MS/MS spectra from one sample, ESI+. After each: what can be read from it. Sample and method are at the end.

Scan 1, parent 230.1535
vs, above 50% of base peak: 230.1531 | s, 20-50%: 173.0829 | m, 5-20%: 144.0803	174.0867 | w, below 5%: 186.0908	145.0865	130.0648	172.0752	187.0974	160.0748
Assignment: Tentatively 3-Methyl-2-pentyl-1H-quinolin-4-one, CCCCCc1[nH]c2ccccc2c(=O)c1C (C15H19NO, [M+H]+). Class: Quinolines and derivatives. Elutes at 7.2 min.
Chance of each structure for C15H19NO [M+H]+: 3-Methyl-2-pentyl-1H-quinolin-4-one, CCCCCc1[nH]c2ccccc2c(=O)c1C (0.62); 1-Methyl-2-pentyl-4(1H)-quinolinone, CCCCCc1cc(=O)c2ccccc2n1C (0.04); 2-methyl-3-pentyl-1H-quinolin-4-one, CCCCCc1c(C)[nH]c2ccccc2c1=O (0.04); none of these (0.30)
Peaks: m/z 230.1531 C15H20NO+ (precursor); m/z 186.0908 C12H12NO+ (loss of C3H8); m/z 173.0829 C11H11NO+•; m/z 172.0752 C11H10NO+ (loss of C4H10); m/z 144.0803 C10H10N+ (loss of C5H10O); m/z 130.0648 C9H8N+

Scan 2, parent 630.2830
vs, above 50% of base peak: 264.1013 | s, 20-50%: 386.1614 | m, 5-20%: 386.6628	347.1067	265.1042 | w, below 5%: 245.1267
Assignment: Ranked ion formulas (unconfirmed): C32H44N3O8S+ (score 0.11, explains 86%). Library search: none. Elutes at 4.1 min.

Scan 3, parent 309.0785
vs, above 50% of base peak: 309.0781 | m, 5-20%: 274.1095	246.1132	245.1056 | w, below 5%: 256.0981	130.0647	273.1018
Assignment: Likely formula C18H13ClN2O ([M+H]+, ion C18H14ClN2O+). Elutes at 6.5 min.
Chance of each structure for C18H13ClN2O [M+H]+: 5-chloro-3-[(1-methylindol-3-yl)methylidene]-1H-indol-2-one, Cn1cc(C=C2C(=O)Nc3ccc(Cl)cc32)c2ccccc21 (0.06); Cc1cc(Cl)c2cc(C=C3C(=O)Nc4ccccc43)[nH]c2c1 (0.06); 6-chloro-3-[(1-methylindol-3-yl)methylidene]-1H-indol-2-one, Cn1cc(C=C2C(=O)Nc3cc(Cl)ccc32)c2ccccc21 (0.03); none of these (0.85)
Peaks: m/z 309.0781 C18H14ClN2O+ (precursor); m/z 274.1095 C18H14N2O+•; m/z 273.1018 C18H13N2O+ (loss of HCl); m/z 256.0981 C18H12N2+•; m/z 246.1132 C17H14N2+•; m/z 245.1056 C17H13N2+ (loss of CHClO); m/z 130.0647 C9H8N+

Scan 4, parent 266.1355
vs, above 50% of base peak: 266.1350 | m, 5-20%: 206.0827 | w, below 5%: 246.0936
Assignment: Composition C12H21NNaO4+; not identified further. This ion alone may not settle the call. Elutes at 4.9 min.

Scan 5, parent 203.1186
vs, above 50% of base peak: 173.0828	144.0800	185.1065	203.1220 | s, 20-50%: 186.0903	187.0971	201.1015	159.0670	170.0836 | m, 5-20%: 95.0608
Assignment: Fragments with one fitting formula: 144.0800 C10H10N+, 95.0608 C5H7N2+. Formula: undetermined. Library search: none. Elutes at 4.9 min.

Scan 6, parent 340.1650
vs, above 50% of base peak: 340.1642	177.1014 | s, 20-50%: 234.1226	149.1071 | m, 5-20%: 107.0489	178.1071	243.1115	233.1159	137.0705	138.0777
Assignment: Likely formula C19H21N3O3 ([M+H]+, ion C19H22N3O3+). This scan alone may not settle the call. Elutes at 5.3 min.
Peaks: m/z 340.1642 C19H22N3O3+ (precursor); m/z 243.1115 C14H15N2O2+ (loss of C5H7NO); m/z 234.1226 C12H16N3O2+; m/z 233.1159 C14H17O3+; m/z 177.1014 C10H13N2O+; m/z 149.1071 C9H13N2+; m/z 138.0777 C7H10N2O+•; m/z 137.0705 C7H9N2O+; m/z 107.0489 C7H7O+

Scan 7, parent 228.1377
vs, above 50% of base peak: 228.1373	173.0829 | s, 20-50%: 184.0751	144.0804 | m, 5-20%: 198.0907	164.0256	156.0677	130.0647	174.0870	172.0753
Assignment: Neutral losses: C4H8 to 172.0753. Ranked ion formulas (unconfirmed): C15H18NO+ (score 0.84, explains 57%). Top candidate: [M+H]+ of C15H17NO. Under C15H18NO+: main product ions: 198.0907 C13H12NO+, 184.0751 C12H10NO+, 172.0753 C11H10NO+, 144.0804 C10H10N+, 130.0647 C9H8N+. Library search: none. Elutes at 6.8 min.

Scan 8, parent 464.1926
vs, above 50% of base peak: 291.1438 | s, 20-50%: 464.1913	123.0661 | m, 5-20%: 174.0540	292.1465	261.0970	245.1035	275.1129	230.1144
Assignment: Best ion formula, uncertain: C24H26N5O5+. Elutes at 5.7 min.
Peaks: m/z 464.1913 C24H26N5O5+ (precursor); m/z 291.1438 C14H19N4O3+; m/z 275.1129 C13H15N4O3+; m/z 261.0970 C12H13N4O3+; m/z 245.1035 C12H13N4O2+; m/z 174.0540 C10H8NO2+; m/z 123.0661 C5H7N4+

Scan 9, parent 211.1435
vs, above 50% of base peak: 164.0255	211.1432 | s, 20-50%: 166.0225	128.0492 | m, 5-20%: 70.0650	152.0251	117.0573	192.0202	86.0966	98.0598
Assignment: Composition C11H19N2O2+; not identified further. Some main peaks are unassigned, so the spectrum may be mixed. Elutes at 5.4 min.

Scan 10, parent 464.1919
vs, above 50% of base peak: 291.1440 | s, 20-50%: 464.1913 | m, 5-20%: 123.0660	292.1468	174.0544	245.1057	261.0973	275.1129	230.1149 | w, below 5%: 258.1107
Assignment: Best ion formula, uncertain: C24H26N5O5+. Elutes at 5.3 min.
Peaks: m/z 464.1913 C24H26N5O5+ (precursor); m/z 291.1440 C14H19N4O3+; m/z 275.1129 C13H15N4O3+; m/z 261.0973 C12H13N4O3+; m/z 245.1057 C17H13N2+; m/z 174.0544 C10H8NO2+; m/z 123.0660 C5H7N4+

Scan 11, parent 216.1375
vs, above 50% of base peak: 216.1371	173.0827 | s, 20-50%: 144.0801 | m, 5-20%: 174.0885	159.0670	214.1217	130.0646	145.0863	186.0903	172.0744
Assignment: Tentatively 2-butyl-3-methyl-1H-quinolin-4-one, CCCCc1[nH]c2ccccc2c(=O)c1C or a related isomer (C14H17NO, [M+H]+). Class: Quinolines and derivatives. Elutes at 5.9 min.
Chance of each structure for C14H17NO [M+H]+: 2-butyl-3-methyl-1H-quinolin-4-one, CCCCc1[nH]c2ccccc2c(=O)c1C (0.40); none of these (0.60)
Peaks: m/z 216.1371 C14H18NO+ (precursor); m/z 186.0903 C12H12NO+ (loss of C2H6); m/z 173.0827 C11H11NO+•; m/z 172.0744 C11H10NO+ (loss of C3H8); m/z 159.0670 C10H9NO+•; m/z 144.0801 C10H10N+ (loss of C4H8O); m/z 130.0646 C9H8N+ (loss of C5H10O)

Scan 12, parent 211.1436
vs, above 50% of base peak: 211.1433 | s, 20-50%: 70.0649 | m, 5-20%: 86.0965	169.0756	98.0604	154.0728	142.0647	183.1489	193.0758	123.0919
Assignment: Likely Cyclo(proline-leucine), CC(C)CC1NC(=O)C2CCCN2C1=O or a close isomer (C11H18N2O2, [M+H]+). Class: Carboxylic acids and derivatives. Elutes at 6.9 min.
Chance of each structure for C11H18N2O2 [M+H]+: Cyclo(proline-leucine), CC(C)CC1NC(=O)C2CCCN2C1=O (0.40); none of these (0.60)
Peaks: m/z 211.1433 C11H19N2O2+ (precursor); m/z 183.1489 C10H19N2O+ (loss of CO); m/z 154.0728 C7H10N2O2+•; m/z 123.0919 C7H11N2+ (loss of C4H8O2); m/z 98.0604 C5H8NO+; m/z 86.0965 C5H12N+; m/z 70.0649 C4H8N+

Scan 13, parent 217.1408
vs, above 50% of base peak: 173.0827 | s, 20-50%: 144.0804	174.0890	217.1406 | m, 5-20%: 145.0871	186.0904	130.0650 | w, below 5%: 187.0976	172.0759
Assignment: Tentatively 2-butyl-3-methyl-1H-quinolin-4-one, CCCCc1[nH]c2ccccc2c(=O)c1C (C14H17NO, [M+H]+). Class: Quinolines and derivatives. The selected precursor is its M+1 isotope peak. Elutes at 5.9 min.

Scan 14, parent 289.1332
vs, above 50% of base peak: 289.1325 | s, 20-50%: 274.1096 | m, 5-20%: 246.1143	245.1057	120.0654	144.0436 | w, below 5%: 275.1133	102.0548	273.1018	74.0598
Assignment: Likely formula C19H16N2O ([M+H]+, ion C19H17N2O+). Elutes at 6.3 min.
Peaks: m/z 289.1325 C19H17N2O+ (precursor); m/z 274.1096 C18H14N2O+•; m/z 273.1018 C18H13N2O+ (loss of CH4); m/z 246.1143 C17H14N2+•; m/z 245.1057 C17H13N2+ (loss of C2H4O); m/z 144.0436 C9H6NO+; m/z 74.0598 C3H8NO+

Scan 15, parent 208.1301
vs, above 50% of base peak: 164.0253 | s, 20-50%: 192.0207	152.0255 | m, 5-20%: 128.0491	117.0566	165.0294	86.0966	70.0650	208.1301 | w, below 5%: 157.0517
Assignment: Fragments with one fitting formula: 86.0966 C5H12N+, 70.0650 C4H8N+. Formula: undetermined. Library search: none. Elutes at 5.5 min.

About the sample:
Species: Burkholderia
Mass spectrometer: impact
Extract: ethyl acetate
Strain: Burkholderia ambifaria H14274
Medium: LB
Time: 48 h
Dataset: Burkholderia trimethoprim LB
Keywords: Burkholderia, Trimethoprim
MassIVE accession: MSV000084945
